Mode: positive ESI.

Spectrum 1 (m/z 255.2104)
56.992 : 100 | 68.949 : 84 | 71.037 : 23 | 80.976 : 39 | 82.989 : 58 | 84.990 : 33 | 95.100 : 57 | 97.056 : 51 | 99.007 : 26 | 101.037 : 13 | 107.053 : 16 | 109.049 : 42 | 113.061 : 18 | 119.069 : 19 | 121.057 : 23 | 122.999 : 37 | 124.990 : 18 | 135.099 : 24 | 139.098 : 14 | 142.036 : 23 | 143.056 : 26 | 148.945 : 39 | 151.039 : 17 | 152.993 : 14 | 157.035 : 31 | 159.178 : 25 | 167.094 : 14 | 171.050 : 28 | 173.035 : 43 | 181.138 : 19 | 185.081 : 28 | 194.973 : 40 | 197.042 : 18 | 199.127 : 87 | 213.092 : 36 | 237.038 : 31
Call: No confident match or formula. Elutes at 35.5 min.

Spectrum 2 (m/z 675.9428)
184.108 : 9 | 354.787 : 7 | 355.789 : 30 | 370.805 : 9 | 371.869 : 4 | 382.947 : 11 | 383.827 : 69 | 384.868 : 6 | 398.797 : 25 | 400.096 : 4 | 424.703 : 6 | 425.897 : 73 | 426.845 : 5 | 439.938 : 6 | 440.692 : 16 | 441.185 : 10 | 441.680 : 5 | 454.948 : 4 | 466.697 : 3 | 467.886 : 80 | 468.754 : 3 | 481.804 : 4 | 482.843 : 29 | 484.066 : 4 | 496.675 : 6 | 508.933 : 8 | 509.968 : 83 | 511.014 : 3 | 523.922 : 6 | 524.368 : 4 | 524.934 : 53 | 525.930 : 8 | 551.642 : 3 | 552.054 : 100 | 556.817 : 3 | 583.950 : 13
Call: Likely inorganic or metal-containing ion. (p = 0.65). Elutes at 35.5 min.

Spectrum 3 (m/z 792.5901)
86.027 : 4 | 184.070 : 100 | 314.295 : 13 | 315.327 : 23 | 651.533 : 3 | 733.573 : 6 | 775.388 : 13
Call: Tentative composition C46H83NO7P+. Elutes at 35.5 min.

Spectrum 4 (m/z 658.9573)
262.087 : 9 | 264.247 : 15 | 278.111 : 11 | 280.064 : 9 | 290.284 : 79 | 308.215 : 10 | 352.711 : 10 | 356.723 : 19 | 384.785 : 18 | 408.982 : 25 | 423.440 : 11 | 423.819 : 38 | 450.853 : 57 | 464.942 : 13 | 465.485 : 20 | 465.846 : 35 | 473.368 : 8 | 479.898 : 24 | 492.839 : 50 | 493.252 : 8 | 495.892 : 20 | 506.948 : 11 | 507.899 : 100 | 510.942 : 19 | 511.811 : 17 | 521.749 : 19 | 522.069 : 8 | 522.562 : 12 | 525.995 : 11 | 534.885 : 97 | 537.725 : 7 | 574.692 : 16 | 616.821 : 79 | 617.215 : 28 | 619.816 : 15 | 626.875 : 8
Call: Likely inorganic or metal-containing ion. (p = 0.65). Elutes at 35.5 min.

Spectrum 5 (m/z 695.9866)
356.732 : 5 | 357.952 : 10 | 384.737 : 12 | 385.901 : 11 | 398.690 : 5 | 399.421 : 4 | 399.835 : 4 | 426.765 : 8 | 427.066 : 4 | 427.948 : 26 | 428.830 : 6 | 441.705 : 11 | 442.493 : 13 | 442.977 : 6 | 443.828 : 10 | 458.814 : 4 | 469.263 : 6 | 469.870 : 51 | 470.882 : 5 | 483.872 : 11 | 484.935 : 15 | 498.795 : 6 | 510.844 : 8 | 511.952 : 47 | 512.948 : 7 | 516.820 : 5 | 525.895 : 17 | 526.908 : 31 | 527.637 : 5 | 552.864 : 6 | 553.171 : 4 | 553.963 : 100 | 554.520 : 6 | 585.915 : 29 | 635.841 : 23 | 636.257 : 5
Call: Likely inorganic or metal-containing ion. (p = 0.65). Elutes at 35.5 min.

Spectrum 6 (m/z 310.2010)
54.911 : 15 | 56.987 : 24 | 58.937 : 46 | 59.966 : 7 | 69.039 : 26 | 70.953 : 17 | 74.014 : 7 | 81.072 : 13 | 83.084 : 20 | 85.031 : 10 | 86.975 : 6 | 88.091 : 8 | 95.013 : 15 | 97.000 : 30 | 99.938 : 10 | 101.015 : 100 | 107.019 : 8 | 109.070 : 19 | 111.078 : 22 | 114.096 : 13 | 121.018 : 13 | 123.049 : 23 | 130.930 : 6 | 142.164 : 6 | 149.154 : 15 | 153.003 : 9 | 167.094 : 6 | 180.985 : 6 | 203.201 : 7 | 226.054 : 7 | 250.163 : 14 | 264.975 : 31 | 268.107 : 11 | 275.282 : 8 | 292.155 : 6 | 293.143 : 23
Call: Tentative composition C17H28NO4+. Much of the strong signal is not assigned to this ion. Elutes at 35.5 min.

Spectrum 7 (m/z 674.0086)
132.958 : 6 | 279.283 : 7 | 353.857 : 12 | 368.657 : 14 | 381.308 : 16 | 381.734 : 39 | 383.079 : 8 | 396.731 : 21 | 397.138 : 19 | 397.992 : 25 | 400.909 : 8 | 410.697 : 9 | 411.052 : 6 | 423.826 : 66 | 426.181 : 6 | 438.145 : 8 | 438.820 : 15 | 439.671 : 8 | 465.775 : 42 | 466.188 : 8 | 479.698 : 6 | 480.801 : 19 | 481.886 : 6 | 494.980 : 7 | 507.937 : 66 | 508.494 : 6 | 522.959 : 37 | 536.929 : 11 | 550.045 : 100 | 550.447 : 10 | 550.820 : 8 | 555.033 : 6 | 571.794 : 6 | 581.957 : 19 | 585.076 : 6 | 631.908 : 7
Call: Likely inorganic or metal-containing ion. (p = 0.65). Elutes at 35.5 min.

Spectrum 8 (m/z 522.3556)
86.088 : 5 | 96.995 : 4 | 104.074 : 69 | 184.028 : 100 = C8H9O3P+• | 284.756 : 4 | 299.021 : 6 | 339.242 : 3 | 504.318 : 11
Call: Tentative composition C26H53NO7P+. Likely class: Glycerophospholipids. (p = 0.81). Elutes at 35.5 min.

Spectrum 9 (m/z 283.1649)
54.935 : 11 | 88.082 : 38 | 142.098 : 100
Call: Tentative composition C14H23N2O4+. This scan alone may not settle the call. (p = 0.73). Elutes at 35.5 min.
Candidates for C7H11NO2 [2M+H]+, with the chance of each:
24% 1-morpholin-4-ylprop-2-en-1-one, C=CC(=O)N1CCOCC1
76% something else

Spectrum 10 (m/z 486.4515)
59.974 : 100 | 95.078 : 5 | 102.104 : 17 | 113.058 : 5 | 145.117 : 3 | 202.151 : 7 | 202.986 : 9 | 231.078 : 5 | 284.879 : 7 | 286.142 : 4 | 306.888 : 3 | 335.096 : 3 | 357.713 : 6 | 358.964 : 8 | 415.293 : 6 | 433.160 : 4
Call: Tentative composition C29H60NO4+. Much of the strong signal is not assigned to this ion. Elutes at 35.6 min.

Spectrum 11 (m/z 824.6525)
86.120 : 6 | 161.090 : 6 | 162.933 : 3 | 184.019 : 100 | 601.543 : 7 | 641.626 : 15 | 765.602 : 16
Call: Tentative composition C48H91NO7P+. Much of the strong signal is not assigned to this ion. Elutes at 35.6 min.

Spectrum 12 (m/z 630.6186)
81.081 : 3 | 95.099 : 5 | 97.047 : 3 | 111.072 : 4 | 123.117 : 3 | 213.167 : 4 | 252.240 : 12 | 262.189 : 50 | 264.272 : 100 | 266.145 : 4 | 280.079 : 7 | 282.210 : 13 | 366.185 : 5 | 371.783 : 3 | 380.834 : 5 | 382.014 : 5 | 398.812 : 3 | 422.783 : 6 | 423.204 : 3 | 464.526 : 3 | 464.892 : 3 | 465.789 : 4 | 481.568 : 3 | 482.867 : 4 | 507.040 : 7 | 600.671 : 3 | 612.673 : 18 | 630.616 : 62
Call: Tentative composition C42H80NO2+. Much of the strong signal is not assigned to this ion. Elutes at 35.6 min.

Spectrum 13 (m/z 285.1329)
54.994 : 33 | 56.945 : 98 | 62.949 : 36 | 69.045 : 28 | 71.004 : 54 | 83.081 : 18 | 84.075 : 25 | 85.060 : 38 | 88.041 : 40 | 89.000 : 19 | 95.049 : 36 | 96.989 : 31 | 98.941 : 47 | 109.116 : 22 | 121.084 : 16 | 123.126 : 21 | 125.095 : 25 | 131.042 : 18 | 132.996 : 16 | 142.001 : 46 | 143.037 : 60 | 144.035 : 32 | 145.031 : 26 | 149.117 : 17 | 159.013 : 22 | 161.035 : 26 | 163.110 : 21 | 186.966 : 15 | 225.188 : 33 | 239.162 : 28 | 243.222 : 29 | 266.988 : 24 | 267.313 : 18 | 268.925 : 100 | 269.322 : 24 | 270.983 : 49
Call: No confident match or formula. Elutes at 35.6 min.

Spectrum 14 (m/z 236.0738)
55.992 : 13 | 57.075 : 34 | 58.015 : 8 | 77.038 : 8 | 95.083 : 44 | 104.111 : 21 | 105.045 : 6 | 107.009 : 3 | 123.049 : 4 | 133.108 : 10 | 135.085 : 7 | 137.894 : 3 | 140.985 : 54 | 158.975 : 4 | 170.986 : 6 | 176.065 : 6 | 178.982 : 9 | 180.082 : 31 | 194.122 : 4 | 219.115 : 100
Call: Tentative composition C12H14NO2S+. This scan alone may not settle the call. Much of the strong signal is not assigned to this ion. Elutes at 35.6 min.

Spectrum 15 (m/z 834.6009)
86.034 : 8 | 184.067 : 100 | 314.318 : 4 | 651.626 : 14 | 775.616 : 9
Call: Ion formula C48H85NO8P+; adduct and structure open. Much of the strong signal is not assigned to this ion. Elutes at 35.6 min.

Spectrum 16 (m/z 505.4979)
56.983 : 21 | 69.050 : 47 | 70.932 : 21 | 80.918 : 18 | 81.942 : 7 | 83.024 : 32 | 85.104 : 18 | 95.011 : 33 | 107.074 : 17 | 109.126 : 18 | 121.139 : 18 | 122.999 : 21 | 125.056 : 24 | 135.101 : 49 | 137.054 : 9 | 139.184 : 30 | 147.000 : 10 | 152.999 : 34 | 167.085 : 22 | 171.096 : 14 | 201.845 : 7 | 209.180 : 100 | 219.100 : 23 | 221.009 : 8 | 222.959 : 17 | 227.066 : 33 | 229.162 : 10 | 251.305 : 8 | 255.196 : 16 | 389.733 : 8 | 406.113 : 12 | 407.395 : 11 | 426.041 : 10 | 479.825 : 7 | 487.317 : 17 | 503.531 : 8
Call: Unassigned. Elutes at 35.6 min.

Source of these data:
Sample origin: Homo sapiens
Acquired on: Orbitrap Eclipse
Material: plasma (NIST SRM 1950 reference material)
Method: MS/MS in quadrupole linear ion trap
Dataset: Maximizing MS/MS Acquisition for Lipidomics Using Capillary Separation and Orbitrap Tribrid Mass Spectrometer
